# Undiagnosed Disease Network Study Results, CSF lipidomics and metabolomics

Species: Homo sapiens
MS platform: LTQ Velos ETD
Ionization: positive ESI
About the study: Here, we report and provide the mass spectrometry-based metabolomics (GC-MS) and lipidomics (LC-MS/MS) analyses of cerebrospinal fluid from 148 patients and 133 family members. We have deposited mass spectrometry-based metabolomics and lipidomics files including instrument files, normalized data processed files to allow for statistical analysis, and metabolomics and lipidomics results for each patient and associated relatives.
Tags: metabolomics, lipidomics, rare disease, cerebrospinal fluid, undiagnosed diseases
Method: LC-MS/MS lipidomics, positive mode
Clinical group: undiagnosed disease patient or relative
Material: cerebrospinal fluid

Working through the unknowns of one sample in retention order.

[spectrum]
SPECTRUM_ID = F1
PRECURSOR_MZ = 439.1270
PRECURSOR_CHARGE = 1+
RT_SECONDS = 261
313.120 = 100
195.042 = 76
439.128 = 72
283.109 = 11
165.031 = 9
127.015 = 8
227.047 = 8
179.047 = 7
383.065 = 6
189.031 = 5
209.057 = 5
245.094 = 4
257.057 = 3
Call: Ranked ion formulas (unconfirmed): C17H29O9P2+, score 0.58; C22H25NaO6P+, score 0.33. If right, neutral C17H28O9P2, [M+H]+. If C17H29O9P2+: fragment formulas: 383.065 C13H21O9P2+, 313.120 C15H22O5P+, 283.109 C14H20O4P+, 227.047 C10H12O4P+, 209.057 C7H14O5P+, 195.042 C6H12O5P+, 189.031 C7H10O4P+, 179.047 C6H12O4P+, 165.031 C5H10O4P+, 127.015 C2H8O4P+.

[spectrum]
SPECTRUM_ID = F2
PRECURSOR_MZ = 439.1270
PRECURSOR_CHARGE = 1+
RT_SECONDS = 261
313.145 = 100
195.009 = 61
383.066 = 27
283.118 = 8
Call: Ranked ion formulas (unconfirmed): C18H23N4O7S+, score 0.51. If right, neutral C18H22N4O7S, [M+H]+. Mass differences fit C4H8 to 383.066.

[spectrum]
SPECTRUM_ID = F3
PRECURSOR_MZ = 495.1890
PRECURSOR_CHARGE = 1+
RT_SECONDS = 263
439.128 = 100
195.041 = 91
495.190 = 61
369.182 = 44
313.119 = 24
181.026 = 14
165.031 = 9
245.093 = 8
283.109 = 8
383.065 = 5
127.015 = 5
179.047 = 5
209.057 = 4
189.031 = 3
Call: Ranked ion formulas (unconfirmed): C21H37O9P2+, score 0.85. If right, neutral C21H36O9P2, [M+H]+. If C21H37O9P2+: assigned ions: 439.128 C17H29O9P2+, 383.065 C13H21O9P2+, 369.182 C19H30O5P+, 313.119 C15H22O5P+, 283.109 C14H20O4P+, 245.093 C11H18O4P+, 195.041 C6H12O5P+, 181.026 C5H10O5P+, 179.047 C6H12O4P+, 165.031 C5H10O4P+, 127.015 C2H8O4P+. Mass differences fit C4H8 to 439.128.

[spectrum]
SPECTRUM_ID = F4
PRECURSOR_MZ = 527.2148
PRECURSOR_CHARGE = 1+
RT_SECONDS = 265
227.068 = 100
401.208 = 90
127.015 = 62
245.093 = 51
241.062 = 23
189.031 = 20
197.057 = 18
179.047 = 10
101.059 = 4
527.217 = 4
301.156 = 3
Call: Ion C22H41O10P2+, likely [M+H]+ of C22H40O10P2; structure open.
Annotated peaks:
527.217: precursor
401.208: C20H34O6P+
245.093: C11H18O4P+
241.062: C11H14O4P+
227.068: C7H16O6P+
197.057: C6H14O5P+
189.031: C7H10O4P+
179.047: C6H12O4P+
127.015: C2H8O4P+
101.059: C5H9O2+
Candidates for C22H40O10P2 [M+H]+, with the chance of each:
COP(=O)(OC)OCC(CO)(CO)COP(=O)(OC)Oc1ccc(C(C)(C)C)cc1C(C)(C)C (in silico) (0.14)
not listed (0.86)

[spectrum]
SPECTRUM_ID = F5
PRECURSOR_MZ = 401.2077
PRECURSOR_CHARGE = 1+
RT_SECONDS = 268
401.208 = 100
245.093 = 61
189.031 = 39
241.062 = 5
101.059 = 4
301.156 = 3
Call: Ranked ion formulas (unconfirmed): C20H34O6P+, score 0.58; C25H30NaO3+, score 0.09. If C20H34O6P+: peaks explained: 301.156 C15H26O4P+, 245.093 C11H18O4P+, 241.062 C11H14O4P+, 189.031 C7H10O4P+, 101.059 C5H9O2+.

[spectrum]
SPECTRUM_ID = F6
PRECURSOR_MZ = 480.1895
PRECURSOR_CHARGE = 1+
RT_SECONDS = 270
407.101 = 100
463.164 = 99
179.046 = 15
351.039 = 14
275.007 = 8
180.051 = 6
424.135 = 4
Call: Mass differences fit NH3 to 463.164.

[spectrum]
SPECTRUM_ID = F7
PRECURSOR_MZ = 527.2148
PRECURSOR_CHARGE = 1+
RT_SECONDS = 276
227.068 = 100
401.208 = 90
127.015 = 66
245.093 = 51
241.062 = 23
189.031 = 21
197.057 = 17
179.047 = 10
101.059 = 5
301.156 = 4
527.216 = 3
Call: Ion C22H41O10P2+, likely [M+H]+ of C22H40O10P2; structure open.
Annotated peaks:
527.216: precursor
401.208: C20H34O6P+
245.093: C11H18O4P+
241.062: C11H14O4P+
227.068: C7H16O6P+
197.057: C6H14O5P+
189.031: C7H10O4P+
179.047: C6H12O4P+
127.015: C2H8O4P+
101.059: C5H9O2+
Candidates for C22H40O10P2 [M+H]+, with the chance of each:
COP(=O)(OC)OCC(CO)(CO)COP(=O)(OC)Oc1ccc(C(C)(C)C)cc1C(C)(C)C (in silico) (0.14)
not listed (0.86)

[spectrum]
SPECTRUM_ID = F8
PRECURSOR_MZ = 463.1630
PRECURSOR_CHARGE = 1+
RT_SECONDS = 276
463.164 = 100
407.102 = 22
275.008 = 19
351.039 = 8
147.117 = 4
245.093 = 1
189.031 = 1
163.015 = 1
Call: Ranked ion formulas (unconfirmed): C20H33O8P2+, score 0.45; C25H29NaO5P+, score 0.09. Mass differences fit C4H8 to 407.102. Small ions: 147.117 C11H15+.

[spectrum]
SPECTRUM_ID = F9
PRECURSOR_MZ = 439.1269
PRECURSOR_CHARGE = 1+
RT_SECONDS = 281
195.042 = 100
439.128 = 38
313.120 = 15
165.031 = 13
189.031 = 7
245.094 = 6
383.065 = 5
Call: Ranked ion formulas (unconfirmed): C17H29O9P2+, score 0.55; C22H25NaO6P+, score 0.31. If right, neutral C17H28O9P2, [M+H]+. If C17H29O9P2+: fragments: 383.065 C13H21O9P2+, 313.120 C15H22O5P+, 245.094 C11H18O4P+, 195.042 C6H12O5P+, 189.031 C7H10O4P+, 165.031 C5H10O4P+.

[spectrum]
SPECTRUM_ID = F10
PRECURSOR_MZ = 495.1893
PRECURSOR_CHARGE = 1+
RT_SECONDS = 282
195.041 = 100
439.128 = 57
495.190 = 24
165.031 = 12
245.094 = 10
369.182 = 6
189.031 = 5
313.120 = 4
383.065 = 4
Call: Ranked ion formulas (unconfirmed): C21H37O9P2+, score 0.87. If right, neutral C21H36O9P2, [M+H]+. If C21H37O9P2+: main product ions: 439.128 C17H29O9P2+, 369.182 C19H30O5P+, 313.120 C15H22O5P+, 245.094 C11H18O4P+, 195.041 C6H12O5P+, 189.031 C7H10O4P+, 165.031 C5H10O4P+. Mass differences fit C4H8 to 439.128.

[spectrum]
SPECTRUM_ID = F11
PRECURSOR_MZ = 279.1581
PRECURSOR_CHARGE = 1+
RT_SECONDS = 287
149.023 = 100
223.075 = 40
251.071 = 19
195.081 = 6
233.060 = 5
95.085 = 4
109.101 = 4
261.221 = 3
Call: Ion C16H23O4+, likely [M+H]+ of C16H22O4; structure open. Likely class: Benzene and substituted derivatives.
Annotated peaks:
195.081: C14H11O+ (C2H12O3 lost)
149.023: C8H5O3+
Candidates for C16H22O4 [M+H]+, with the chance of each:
Dibutyl phthalate, CCCCOC(=O)c1ccccc1C(=O)OCCCC (0.30)
Diisobutyl phthalate, CC(C)COC(=O)c1ccccc1C(=O)OCC(C)C (0.07)
MEHP, CCCCC(CC)COC(=O)c1ccccc1C(=O)O (0.05)
not listed (0.58)

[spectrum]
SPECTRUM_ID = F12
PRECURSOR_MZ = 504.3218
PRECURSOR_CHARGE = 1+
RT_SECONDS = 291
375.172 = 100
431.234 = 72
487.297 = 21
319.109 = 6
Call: Ion formula probably C29H47NO4P+.
Annotated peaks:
487.297: C29H44O4P+ (NH3 lost)
431.234: C25H36O4P+ (C4H11N lost)
375.172: C21H28O4P+
319.109: C17H20O4P+
Candidates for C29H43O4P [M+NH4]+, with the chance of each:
CC(C)(C)c1cc2c(c(C(C)(C)C)c1)OP(=O)(O)Oc1c(cc(C(C)(C)C)cc1C(C)(C)C)C2 (0.47)
not listed (0.53)

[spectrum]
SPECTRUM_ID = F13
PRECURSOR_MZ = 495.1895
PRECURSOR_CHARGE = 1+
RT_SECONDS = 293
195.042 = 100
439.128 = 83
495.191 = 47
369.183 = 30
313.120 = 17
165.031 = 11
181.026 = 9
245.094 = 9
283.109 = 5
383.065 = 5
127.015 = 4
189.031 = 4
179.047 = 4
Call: Ranked ion formulas (unconfirmed): C21H37O9P2+, score 0.87. If right, neutral C21H36O9P2, [M+H]+. If C21H37O9P2+: main product ions: 439.128 C17H29O9P2+, 383.065 C13H21O9P2+, 369.183 C19H30O5P+, 313.120 C15H22O5P+, 283.109 C14H20O4P+, 245.094 C11H18O4P+, 195.042 C6H12O5P+, 181.026 C5H10O5P+, 165.031 C5H10O4P+. Mass differences fit C4H8 to 439.128.

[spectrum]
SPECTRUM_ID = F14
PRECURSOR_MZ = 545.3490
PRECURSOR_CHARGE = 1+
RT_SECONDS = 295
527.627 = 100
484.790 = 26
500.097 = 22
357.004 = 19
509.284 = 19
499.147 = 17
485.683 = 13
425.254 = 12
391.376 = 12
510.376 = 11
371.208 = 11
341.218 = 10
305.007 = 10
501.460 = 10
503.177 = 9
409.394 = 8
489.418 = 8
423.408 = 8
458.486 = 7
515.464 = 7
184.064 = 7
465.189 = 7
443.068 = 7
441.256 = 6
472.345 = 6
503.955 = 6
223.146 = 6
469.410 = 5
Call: Ion formula probably C31H50N2O4P+. Another ion of the same compound would help confirm this. Much of the strong signal is not assigned to this ion.

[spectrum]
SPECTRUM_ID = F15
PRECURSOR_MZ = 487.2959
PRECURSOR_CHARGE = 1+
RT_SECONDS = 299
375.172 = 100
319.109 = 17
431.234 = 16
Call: [M+H]+ of C29H43O4P; best candidate, uncertain: CC(C)(C)c1cc2c(c(C(C)(C)C)c1)OP(=O)(O)Oc1c(cc(C(C)(C)C)cc1C(C)(C)C)C2. Likely class: Organic phosphoric acids and derivatives.
Annotated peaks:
431.234: C25H36O4P+ (C4H8 lost)
375.172: C21H28O4P+
319.109: C17H20O4P+
Candidates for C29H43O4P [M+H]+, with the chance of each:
CC(C)(C)c1cc2c(c(C(C)(C)C)c1)OP(=O)(O)Oc1c(cc(C(C)(C)C)cc1C(C)(C)C)C2 (0.54)
CC(C)(C)c1ccc2c(C(C)(C)C)c1Cc1c(C(C)(C)C)ccc(c1C(C)(C)C)OP(=O)(O)O2 (0.04)
COP1(=O)Oc2c(cc(C(C)(C)C)cc2C(C)(C)C)-c2cc(C(C)(C)C)cc(C(C)(C)C)c2O1 (0.04)
CC(C)(C)c1cc2c(c(C(C)(C)C)c1)Cc1c(cc(C(C)(C)C)cc1C(C)(C)C)OP(=O)(O)O2 (0.04)
not listed (0.34)

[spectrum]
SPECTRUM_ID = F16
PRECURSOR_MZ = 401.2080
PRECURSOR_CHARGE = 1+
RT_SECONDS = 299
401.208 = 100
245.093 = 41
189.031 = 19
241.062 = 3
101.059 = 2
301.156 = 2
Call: Ranked ion formulas (unconfirmed): C20H34O6P+, score 0.38. Small ions: 101.059 C5H9O2+.

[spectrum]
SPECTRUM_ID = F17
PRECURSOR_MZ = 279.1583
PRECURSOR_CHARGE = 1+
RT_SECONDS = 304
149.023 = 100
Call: Tentatively Dibutyl phthalate, CCCCOC(=O)c1ccccc1C(=O)OCCCC or a related isomer (C16H22O4, [M+H]+). Likely class: Benzene and substituted derivatives.
Annotated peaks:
149.023: C8H5O3+
Candidates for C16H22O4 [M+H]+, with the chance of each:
Dibutyl phthalate, CCCCOC(=O)c1ccccc1C(=O)OCCCC (0.52)
Diisobutyl phthalate, CC(C)COC(=O)c1ccccc1C(=O)OCC(C)C (0.07)
MEHP, CCCCC(CC)COC(=O)c1ccccc1C(=O)O (0.05)
not listed (0.36)

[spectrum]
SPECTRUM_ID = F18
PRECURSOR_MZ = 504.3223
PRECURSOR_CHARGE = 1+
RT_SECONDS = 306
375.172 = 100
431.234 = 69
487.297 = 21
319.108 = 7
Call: Ion formula probably C29H47NO4P+.
Annotated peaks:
487.297: C29H44O4P+ (NH3 lost)
431.234: C25H36O4P+ (C4H11N lost)
375.172: C21H28O4P+
319.108: C17H20O4P+
Candidates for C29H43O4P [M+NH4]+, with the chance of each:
CC(C)(C)c1cc2c(c(C(C)(C)C)c1)OP(=O)(O)Oc1c(cc(C(C)(C)C)cc1C(C)(C)C)C2 (0.47)
not listed (0.53)

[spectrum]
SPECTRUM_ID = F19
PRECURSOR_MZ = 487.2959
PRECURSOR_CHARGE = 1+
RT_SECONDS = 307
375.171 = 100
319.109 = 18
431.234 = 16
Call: [M+H]+ of C29H43O4P; best candidate, uncertain: CC(C)(C)c1cc2c(c(C(C)(C)C)c1)OP(=O)(O)Oc1c(cc(C(C)(C)C)cc1C(C)(C)C)C2. Likely class: Organic phosphoric acids and derivatives.
Annotated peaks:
431.234: C25H36O4P+ (C4H8 lost)
375.171: C21H28O4P+
319.109: C17H20O4P+
Candidates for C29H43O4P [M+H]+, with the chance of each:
CC(C)(C)c1cc2c(c(C(C)(C)C)c1)OP(=O)(O)Oc1c(cc(C(C)(C)C)cc1C(C)(C)C)C2 (0.53)
CC(C)(C)c1ccc2c(C(C)(C)C)c1Cc1c(C(C)(C)C)ccc(c1C(C)(C)C)OP(=O)(O)O2 (0.04)
COP1(=O)Oc2c(cc(C(C)(C)C)cc2C(C)(C)C)-c2cc(C(C)(C)C)cc(C(C)(C)C)c2O1 (0.04)
CC(C)(C)c1cc2c(c(C(C)(C)C)c1)Cc1c(cc(C(C)(C)C)cc1C(C)(C)C)OP(=O)(O)O2 (0.04)
not listed (0.35)
